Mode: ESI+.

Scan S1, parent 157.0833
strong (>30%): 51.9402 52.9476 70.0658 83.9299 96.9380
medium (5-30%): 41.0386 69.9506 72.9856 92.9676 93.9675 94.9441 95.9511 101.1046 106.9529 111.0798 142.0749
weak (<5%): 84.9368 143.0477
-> Likely inorganic or metal-containing ion.

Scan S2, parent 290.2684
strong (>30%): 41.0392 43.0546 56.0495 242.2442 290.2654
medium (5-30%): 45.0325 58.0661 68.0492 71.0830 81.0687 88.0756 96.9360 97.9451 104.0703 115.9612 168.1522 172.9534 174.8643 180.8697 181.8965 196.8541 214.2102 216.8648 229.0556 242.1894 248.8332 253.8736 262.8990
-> Small ions: 104.0703 C4H10NO2+, 88.0756 C4H10NO+, 68.0492 C4H6N+, 56.0495 C3H6N+, 45.0325 C2H5O+, 43.0546 C3H7+, 41.0392 C3H5+.

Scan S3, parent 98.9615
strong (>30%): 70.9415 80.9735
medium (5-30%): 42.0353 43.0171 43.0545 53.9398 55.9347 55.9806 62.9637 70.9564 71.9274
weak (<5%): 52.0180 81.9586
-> Likely inorganic or metal-containing ion.

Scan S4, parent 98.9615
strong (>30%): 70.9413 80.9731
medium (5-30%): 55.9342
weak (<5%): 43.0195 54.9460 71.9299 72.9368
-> Likely inorganic or metal-containing ion.

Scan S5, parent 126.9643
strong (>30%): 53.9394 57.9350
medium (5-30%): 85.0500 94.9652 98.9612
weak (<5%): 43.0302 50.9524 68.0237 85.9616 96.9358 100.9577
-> Likely inorganic or metal-containing ion.

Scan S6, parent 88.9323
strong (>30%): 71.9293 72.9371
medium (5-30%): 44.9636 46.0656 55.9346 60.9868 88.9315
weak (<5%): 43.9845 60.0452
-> Likely inorganic or metal-containing ion.

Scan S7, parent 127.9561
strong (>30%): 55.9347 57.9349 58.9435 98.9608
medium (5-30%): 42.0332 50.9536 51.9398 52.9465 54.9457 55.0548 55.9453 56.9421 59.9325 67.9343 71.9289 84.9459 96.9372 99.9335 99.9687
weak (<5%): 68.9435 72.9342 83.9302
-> Likely inorganic or metal-containing ion.

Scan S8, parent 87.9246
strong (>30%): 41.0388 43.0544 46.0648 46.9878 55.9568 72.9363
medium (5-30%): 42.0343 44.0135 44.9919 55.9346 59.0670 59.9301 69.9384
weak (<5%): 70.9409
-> Losses from the precursor: CO to 59.9301.

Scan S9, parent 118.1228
strong (>30%): 44.0502 [C2H6N+] 58.0653 [C3H8N+] 59.0732 72.0809 [C4H10N+] 100.1119 [C6H14N+]
medium (5-30%): 45.0341 [C2H5O+] 72.9375 74.0961 [C4H12N+] 118.1225 [C6H16NO+ precursor]
weak (<5%): 46.0654 [C2H8N+] 46.9876 55.9347 56.0491 71.9295 73.9383 76.9312 91.0545
-> [M+H]+ of C6H15NO, probably N,N-Diethylethanolamine, CCN(CC)CCO.
Chance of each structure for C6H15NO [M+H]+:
- N,N-Diethylethanolamine, CCN(CC)CCO 0.80
- not listed 0.20

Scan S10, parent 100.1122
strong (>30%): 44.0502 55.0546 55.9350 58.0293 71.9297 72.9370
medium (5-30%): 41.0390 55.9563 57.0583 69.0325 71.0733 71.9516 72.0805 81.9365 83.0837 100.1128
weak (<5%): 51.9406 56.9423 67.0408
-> C6H14N+; most likely C6H13N as [M+H]+. No structure assigned. Some main peaks are unassigned, so the spectrum may be mixed.

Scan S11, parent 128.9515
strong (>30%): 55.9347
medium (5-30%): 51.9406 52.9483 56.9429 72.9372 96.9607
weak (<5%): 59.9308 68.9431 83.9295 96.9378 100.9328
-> Likely inorganic or metal-containing ion.

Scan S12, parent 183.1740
strong (>30%): 43.0549 [C3H7+] 57.0701 [C4H9+] 71.0491 [C4H7O+] 71.0858 [C5H11+]
medium (5-30%): 41.0385 [C3H5+] 55.0532 [C4H7+] 67.0542 [C5H7+] 93.9736 95.0841 96.9368 97.9437 105.0351 109.1012 [C8H13+] 109.9703 121.1025 132.9047 133.9118 137.9614
weak (<5%): 56.9431 69.0699 [C5H9+] 120.9524 140.0686 153.9140 178.9721
-> [M+H-H2O]+ of C12H24O2; probably Dodecanoic acid, CCCCCCCCCCCC(=O)O or a near isomer.
Chance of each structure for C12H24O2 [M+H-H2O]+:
- Dodecanoic acid, CCCCCCCCCCCC(=O)O 0.70
- Octyl butyrate, CCCCCCCCOC(=O)CCC 0.06
- Octyl isobutyrate, CCCCCCCCOC(=O)C(C)C 0.04
- not listed 0.20

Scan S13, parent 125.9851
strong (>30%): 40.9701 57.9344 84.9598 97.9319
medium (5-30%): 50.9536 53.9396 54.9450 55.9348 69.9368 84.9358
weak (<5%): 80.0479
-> Likely inorganic or metal-containing ion.

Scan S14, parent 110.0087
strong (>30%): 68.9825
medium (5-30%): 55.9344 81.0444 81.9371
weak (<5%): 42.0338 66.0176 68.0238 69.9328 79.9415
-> Likely inorganic or metal-containing ion.

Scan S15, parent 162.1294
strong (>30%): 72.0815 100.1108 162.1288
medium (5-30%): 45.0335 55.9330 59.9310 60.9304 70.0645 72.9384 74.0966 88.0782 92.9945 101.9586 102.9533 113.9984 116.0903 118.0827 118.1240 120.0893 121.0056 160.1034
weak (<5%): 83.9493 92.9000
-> Small ions: 100.1108 C6H14N+, 74.0966 C4H12N+.

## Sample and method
Organism or sample type: Homo sapiens
MS platform: 6545 Q-TOF LC/MS
Title: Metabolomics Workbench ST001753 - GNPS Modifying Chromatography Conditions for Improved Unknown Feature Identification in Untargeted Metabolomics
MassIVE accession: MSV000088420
